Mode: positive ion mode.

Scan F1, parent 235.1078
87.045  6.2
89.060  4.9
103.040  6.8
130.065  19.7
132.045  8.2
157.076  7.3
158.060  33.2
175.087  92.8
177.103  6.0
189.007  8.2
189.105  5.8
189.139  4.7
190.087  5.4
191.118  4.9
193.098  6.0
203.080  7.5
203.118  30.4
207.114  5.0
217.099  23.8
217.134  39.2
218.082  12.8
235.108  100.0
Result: Likely formula C12H14N2O3 ([M+H]+, ion C12H15N2O3+). Elutes at 3.1 min.
Fragment ions: 87.045 = C4H7O2+; 103.040 = C4H7O3+; 130.065 = C9H8N+; 132.045 = C8H6NO+; 157.076 = C10H9N2+ (C2H6O3 lost); 158.060 = C10H8NO+ (C2H7NO2 lost); 175.087 = C10H11N2O+ (C2H4O2 lost); 177.103 = C10H13N2O+ (C2H2O2 lost); 190.087 = C11H12NO2+ (CH3NO lost); 191.118 = C11H15N2O+ (CO2 lost); 193.098 = C10H13N2O2+ (C2H2O lost); 207.114 = C11H15N2O2+ (CO lost); 217.099 = C12H13N2O2+ (H2O lost); 218.082 = C12H12NO3+ (NH3 lost); 235.108 = C12H15N2O3+ precursor

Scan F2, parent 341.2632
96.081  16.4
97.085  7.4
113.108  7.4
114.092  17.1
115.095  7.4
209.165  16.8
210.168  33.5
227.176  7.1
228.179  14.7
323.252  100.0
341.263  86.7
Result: Tentative composition C18H34N3O3+. The selected precursor is its M+1 isotope peak. Elutes at 3.8 min.

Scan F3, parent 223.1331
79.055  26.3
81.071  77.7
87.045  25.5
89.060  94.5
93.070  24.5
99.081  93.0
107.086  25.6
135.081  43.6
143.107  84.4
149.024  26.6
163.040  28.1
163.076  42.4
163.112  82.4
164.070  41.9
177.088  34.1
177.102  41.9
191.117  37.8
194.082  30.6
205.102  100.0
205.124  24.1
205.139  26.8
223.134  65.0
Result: Likely formula C13H18O3 ([M+H]+, ion C13H19O3+). Elutes at 3.2 min.
Fragment ions: 79.055 = C6H7+; 81.071 = C6H9+; 87.045 = C4H7O2+; 93.070 = C7H9+; 99.081 = C6H11O+; 107.086 = C8H11+; 135.081 = C9H11O+ (C4H8O2 lost); 143.107 = C8H15O2+ (C5H4O lost); 163.076 = C10H11O2+ (C3H8O lost); 163.112 = C11H15O+ (C2H4O2 lost); 205.124 = C13H17O2+ (H2O lost); 223.134 = C13H19O3+ precursor

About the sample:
Source given for the study: environmental samples
Instrument: Q Exactive
Preparation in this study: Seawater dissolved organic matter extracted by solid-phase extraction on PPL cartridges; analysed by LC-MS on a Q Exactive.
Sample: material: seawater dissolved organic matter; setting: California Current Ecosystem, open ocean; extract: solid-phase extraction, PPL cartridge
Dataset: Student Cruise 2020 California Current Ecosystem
